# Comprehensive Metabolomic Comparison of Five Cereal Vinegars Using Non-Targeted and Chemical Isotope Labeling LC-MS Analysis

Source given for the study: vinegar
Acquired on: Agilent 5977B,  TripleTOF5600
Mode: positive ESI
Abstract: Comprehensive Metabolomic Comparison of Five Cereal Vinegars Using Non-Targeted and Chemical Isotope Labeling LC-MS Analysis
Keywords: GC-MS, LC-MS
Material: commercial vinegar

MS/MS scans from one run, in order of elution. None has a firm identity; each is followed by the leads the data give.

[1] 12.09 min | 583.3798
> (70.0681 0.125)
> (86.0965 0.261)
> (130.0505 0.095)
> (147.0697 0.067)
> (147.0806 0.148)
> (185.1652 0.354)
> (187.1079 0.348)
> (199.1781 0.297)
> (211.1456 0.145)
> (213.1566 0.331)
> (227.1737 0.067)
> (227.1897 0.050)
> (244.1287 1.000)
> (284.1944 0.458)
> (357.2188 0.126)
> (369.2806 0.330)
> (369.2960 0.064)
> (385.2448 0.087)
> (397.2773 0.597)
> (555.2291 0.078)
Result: Ion formula probably C28H51N6O7+. (p = 0.73).
Peaks: m/z 86.0965 C5H12N+; m/z 130.0505 C5H8NO3+; m/z 147.0806 C10H11O+; m/z 185.1652 C10H21N2O+; m/z 187.1079 C8H15N2O3+; m/z 211.1456 C11H19N2O2+; m/z 244.1287 C10H18N3O4+; m/z 284.1944 C9H26N5O5+; m/z 369.2960 C18H37N6O2+; m/z 385.2448 C18H33N4O5+ (loss of C10H18N2O2); m/z 397.2773 C15H37N6O6+ (loss of C13H14O)
Structure candidates for C28H50N6O7 [M+H]+, most likely first: CC(C)CC(NC(=O)C(N)C(C)C)C(=O)NC(C)C(=O)NC(C)C(=O)NC(CC(C)C)C(=O)N1CCCC1C(=O)O (10%); CC(C)CC(N)C(=O)NC(CC(C)C)C(=O)NC(CC(C)C)C(=O)N1CCCC1C(=O)NC(CCC(N)=O)C(=O)O (5%); CCC(C)C(NC(=O)C(N)CC(C)C)C(=O)NC(C(=O)N1CCCC1C(=O)NC(CCC(N)=O)C(=O)O)C(C)CC (in silico) (4%); CCC(C)C(N)C(=O)NC(C(=O)NC(C(=O)N1CCCC1C(=O)NC(CCC(N)=O)C(=O)O)C(C)CC)C(C)CC (in silico) (3%); CCC(C)C(N)C(=O)NC(C(=O)NC(C(=O)NC(CCC(N)=O)C(=O)N1CCCC1C(=O)O)C(C)CC)C(C)CC (in silico) (3%); not listed (75%)

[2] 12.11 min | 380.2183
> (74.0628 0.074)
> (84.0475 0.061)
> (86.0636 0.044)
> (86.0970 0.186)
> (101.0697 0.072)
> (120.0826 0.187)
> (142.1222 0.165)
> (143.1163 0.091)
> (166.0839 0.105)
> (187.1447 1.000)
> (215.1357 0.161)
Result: C19H30N3O5+; most likely C19H29N3O5 as [M+H]+. No structure assigned. Class: Polypeptides. A better scan would help confirm this. (p = 0.89).
Peaks: m/z 86.0970 C5H12N+; m/z 142.1222 C8H16NO+; m/z 187.1447 C9H19N2O2+ (loss of C10H11NO3)
Structure candidates for C19H29N3O5 [M+H]+, most likely first: Thr-Phe-Leu, CC(C)CC(NC(=O)C(Cc1ccccc1)NC(=O)C(N)C(C)O)C(=O)O (18%); Thr-Phe-Ile, CCC(C)C(NC(=O)C(Cc1ccccc1)NC(=O)C(N)C(C)O)C(=O)O (7%); not listed (75%)

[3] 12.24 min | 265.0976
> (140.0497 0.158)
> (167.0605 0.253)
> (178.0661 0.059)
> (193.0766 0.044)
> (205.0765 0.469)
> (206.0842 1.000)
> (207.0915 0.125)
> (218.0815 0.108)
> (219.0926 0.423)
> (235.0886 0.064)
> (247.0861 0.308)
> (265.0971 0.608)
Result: [M+H]+ of C16H12N2O2, probably Perlolyrine, OCc1ccc(-c2nccc3c2[nH]c2ccccc23)o1. (p = 0.77).
Peaks: m/z 140.0497 C10H6N+ (loss of C6H7NO2); m/z 167.0605 C11H7N2+ (piece *c1nccc2c1[nH]c1ccccc12); m/z 178.0661 C13H8N+ (loss of C3H5NO2); m/z 193.0766 C13H9N2+ (loss of C3H4O2); m/z 205.0765 C14H9N2+ (loss of C2H4O2); m/z 206.0842 C14H10N2+•; m/z 207.0915 C14H11N2+ (loss of C2H2O2); m/z 219.0926 C15H11N2+ (loss of CH2O2); m/z 247.0861 C16H11N2O+ (loss of H2O); m/z 265.0971 precursor
Structure candidates for C16H12N2O2 [M+H]+, most likely first: Perlolyrine, OCc1ccc(-c2nccc3c2[nH]c2ccccc23)o1 (77%); [2-(9H-pyrido[3,4-b]indol-1-yl)furan-3-yl]methanol, OCc1ccoc1-c1nccc2c1[nH]c1ccccc12 (3%); not listed (20%)

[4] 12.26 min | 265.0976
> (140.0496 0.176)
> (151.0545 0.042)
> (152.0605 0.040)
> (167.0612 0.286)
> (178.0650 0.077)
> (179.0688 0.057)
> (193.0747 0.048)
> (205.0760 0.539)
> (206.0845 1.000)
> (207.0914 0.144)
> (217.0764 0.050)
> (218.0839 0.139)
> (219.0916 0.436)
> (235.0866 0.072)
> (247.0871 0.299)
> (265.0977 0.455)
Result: [M+H]+ of C16H12N2O2, probably Perlolyrine, OCc1ccc(-c2nccc3c2[nH]c2ccccc23)o1. (p = 0.77).
Peaks: m/z 140.0496 C10H6N+ (loss of C6H7NO2); m/z 151.0545 C12H7+ (loss of C4H6N2O2); m/z 167.0612 C11H7N2+ (piece *c1nccc2c1[nH]c1ccccc12); m/z 178.0650 C13H8N+ (loss of C3H5NO2); m/z 205.0760 C14H9N2+ (loss of C2H4O2); m/z 206.0845 C14H10N2+•; m/z 207.0914 C14H11N2+ (loss of C2H2O2); m/z 217.0764 C15H9N2+ (loss of CH4O2); m/z 218.0839 C15H10N2+•; m/z 219.0916 C15H11N2+ (loss of CH2O2); m/z 235.0866 C15H11N2O+ (loss of CH2O); m/z 247.0871 C16H11N2O+ (loss of H2O); m/z 265.0977 precursor
Structure candidates for C16H12N2O2 [M+H]+, most likely first: Perlolyrine, OCc1ccc(-c2nccc3c2[nH]c2ccccc23)o1 (77%); [2-(9H-pyrido[3,4-b]indol-1-yl)furan-3-yl]methanol, OCc1ccoc1-c1nccc2c1[nH]c1ccccc12 (3%); not listed (20%)

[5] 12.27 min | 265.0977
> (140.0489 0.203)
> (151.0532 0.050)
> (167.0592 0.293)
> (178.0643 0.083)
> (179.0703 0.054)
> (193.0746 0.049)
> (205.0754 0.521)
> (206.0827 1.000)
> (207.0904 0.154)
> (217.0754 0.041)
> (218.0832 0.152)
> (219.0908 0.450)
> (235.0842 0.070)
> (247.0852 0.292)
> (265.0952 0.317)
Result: Ion formula C16H13N2O2+; adduct and structure open. A better scan would help confirm this.

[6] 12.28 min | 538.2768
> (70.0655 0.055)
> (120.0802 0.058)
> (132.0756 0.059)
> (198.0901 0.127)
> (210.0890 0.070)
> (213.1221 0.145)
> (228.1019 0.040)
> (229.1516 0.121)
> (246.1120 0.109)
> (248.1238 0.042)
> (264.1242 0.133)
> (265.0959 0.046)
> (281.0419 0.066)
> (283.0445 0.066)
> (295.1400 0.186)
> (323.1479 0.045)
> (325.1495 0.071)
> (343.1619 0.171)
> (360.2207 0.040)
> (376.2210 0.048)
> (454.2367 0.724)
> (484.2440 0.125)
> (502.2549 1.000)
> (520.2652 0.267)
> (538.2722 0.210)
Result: Small ions: 120.0802 C8H10N+, 70.0655 C4H8N+. No formula scored well. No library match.

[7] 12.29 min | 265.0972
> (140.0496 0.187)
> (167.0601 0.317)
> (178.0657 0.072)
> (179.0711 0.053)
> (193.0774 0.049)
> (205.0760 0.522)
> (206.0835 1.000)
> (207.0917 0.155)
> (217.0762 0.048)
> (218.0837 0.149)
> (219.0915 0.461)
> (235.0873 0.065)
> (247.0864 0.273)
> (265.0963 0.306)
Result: [M+H]+ of C16H12N2O2, probably Perlolyrine, OCc1ccc(-c2nccc3c2[nH]c2ccccc23)o1. (p = 0.77).
Peaks: m/z 140.0496 C10H6N+ (loss of C6H7NO2); m/z 167.0601 C11H7N2+ (piece *c1nccc2c1[nH]c1ccccc12); m/z 178.0657 C13H8N+ (loss of C3H5NO2); m/z 193.0774 C13H9N2+ (loss of C3H4O2); m/z 205.0760 C14H9N2+ (loss of C2H4O2); m/z 206.0835 C14H10N2+•; m/z 207.0917 C14H11N2+ (loss of C2H2O2); m/z 217.0762 C15H9N2+ (loss of CH4O2); m/z 218.0837 C15H10N2+•; m/z 219.0915 C15H11N2+ (loss of CH2O2); m/z 235.0873 C15H11N2O+ (loss of CH2O); m/z 247.0864 C16H11N2O+ (loss of H2O); m/z 265.0963 precursor
Structure candidates for C16H12N2O2 [M+H]+, most likely first: Perlolyrine, OCc1ccc(-c2nccc3c2[nH]c2ccccc23)o1 (77%); [2-(9H-pyrido[3,4-b]indol-1-yl)furan-3-yl]methanol, OCc1ccoc1-c1nccc2c1[nH]c1ccccc12 (3%); not listed (20%)

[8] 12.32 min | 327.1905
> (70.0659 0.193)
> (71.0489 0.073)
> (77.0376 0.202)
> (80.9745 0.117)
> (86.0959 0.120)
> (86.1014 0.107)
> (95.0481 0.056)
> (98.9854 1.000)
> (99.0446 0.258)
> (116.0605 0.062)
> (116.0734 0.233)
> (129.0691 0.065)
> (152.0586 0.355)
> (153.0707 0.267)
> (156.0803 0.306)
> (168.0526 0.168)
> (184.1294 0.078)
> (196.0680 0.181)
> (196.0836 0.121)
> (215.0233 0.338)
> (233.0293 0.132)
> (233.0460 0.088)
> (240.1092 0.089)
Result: Ion formula C16H27N2O5+; adduct and structure open. A better scan would help confirm this.

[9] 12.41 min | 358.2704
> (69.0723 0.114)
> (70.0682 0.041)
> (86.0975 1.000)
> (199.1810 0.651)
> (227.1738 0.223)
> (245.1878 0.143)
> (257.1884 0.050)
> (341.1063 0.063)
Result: C18H36N3O4+; most likely C18H35N3O4 as [M+H]+. No structure assigned. (p = 0.97).
Peaks: m/z 86.0975 C5H12N+; m/z 199.1810 C11H23N2O+ (loss of C7H13NO3); m/z 245.1878 C15H23N3+•
Structure candidates for C18H35N3O4 [M+H]+, most likely first: Leu-leu-leu, CC(C)CC(N)C(=O)NC(CC(C)C)C(=O)NC(CC(C)C)C(=O)O (15%); Ile-Ile-Ile, CCC(C)C(N)C(=O)NC(C(=O)NC(C(=O)O)C(C)CC)C(C)CC (4%); not listed (81%)

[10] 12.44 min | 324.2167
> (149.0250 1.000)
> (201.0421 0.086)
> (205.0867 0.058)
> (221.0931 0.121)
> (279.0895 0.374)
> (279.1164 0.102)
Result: Ion formula C18H30NO4+; adduct and structure open.

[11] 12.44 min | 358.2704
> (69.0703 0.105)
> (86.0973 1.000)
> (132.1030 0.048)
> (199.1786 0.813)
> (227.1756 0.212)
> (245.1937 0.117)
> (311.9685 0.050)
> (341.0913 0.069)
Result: C18H36N3O4+; most likely C18H35N3O4 as [M+H]+. No structure assigned. (p = 0.97).
Peaks: m/z 69.0703 C5H9+; m/z 86.0973 C5H12N+; m/z 132.1030 C6H14NO2+; m/z 227.1756 C12H23N2O2+ (loss of C6H13NO2)
Structure candidates for C18H35N3O4 [M+H]+, most likely first: Leu-leu-leu, CC(C)CC(N)C(=O)NC(CC(C)C)C(=O)NC(CC(C)C)C(=O)O (15%); Ile-Ile-Ile, CCC(C)C(N)C(=O)NC(C(=O)NC(C(=O)O)C(C)CC)C(C)CC (4%); not listed (81%)

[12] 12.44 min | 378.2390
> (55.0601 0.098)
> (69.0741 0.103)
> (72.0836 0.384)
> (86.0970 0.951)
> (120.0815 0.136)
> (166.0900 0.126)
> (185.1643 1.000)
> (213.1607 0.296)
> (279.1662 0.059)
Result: Tentatively Ile-Val-Phe, CCC(C)C(N)C(=O)NC(C(=O)NC(Cc1ccccc1)C(=O)O)C(C)C or a related isomer (C20H31N3O4, [M+H]+). Class: Polypeptides. (p = 0.53).
Peaks: m/z 86.0970 C5H12N+; m/z 120.0815 C8H10N+; m/z 185.1643 C10H21N2O+ (loss of C10H11NO3); m/z 213.1607 C11H21N2O2+ (loss of C9H11NO2)
Structure candidates for C20H31N3O4 [M+H]+, most likely first: Ile-Val-Phe, CCC(C)C(N)C(=O)NC(C(=O)NC(Cc1ccccc1)C(=O)O)C(C)C (43%); Leu-Val-Phe, CC(C)CC(N)C(=O)NC(C(=O)NC(Cc1ccccc1)C(=O)O)C(C)C (4%); Val-Ile-Phe, CCC(C)C(NC(=O)C(N)C(C)C)C(=O)NC(Cc1ccccc1)C(=O)O (3%); not listed (50%)

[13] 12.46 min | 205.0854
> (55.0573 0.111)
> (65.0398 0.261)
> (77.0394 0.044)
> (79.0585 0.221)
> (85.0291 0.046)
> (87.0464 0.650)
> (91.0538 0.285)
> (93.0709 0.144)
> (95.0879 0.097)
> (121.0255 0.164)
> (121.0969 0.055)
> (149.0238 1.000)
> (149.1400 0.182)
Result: Ion formula probably C12H13O3+. A better scan would help confirm this.

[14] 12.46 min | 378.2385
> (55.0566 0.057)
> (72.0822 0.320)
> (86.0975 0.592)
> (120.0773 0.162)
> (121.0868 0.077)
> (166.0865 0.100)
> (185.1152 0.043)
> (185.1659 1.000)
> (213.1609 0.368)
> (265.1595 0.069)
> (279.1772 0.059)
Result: Tentatively Ile-Val-Phe, CCC(C)C(N)C(=O)NC(C(=O)NC(Cc1ccccc1)C(=O)O)C(C)C or a related isomer (C20H31N3O4, [M+H]+). Class: Polypeptides. (p = 0.53).
Peaks: m/z 86.0975 C5H12N+; m/z 120.0773 C3H10N3O2+; m/z 121.0868 C5H13O3+; m/z 166.0865 C9H12NO2+; m/z 185.1659 C10H21N2O+ (loss of C10H11NO3); m/z 213.1609 C11H21N2O2+ (loss of C9H11NO2); m/z 265.1595 C19H21O+ (loss of CH11N3O3)
Structure candidates for C20H31N3O4 [M+H]+, most likely first: Ile-Val-Phe, CCC(C)C(N)C(=O)NC(C(=O)NC(Cc1ccccc1)C(=O)O)C(C)C (43%); Leu-Val-Phe, CC(C)CC(N)C(=O)NC(C(=O)NC(Cc1ccccc1)C(=O)O)C(C)C (4%); Val-Ile-Phe, CCC(C)C(NC(=O)C(N)C(C)C)C(=O)NC(Cc1ccccc1)C(=O)O (3%); not listed (50%)

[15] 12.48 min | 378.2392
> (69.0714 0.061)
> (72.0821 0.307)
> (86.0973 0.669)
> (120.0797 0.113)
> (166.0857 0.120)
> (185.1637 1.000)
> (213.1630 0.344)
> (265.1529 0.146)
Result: Ion formula C20H32N3O4+; adduct and structure open. A better scan would help confirm this.
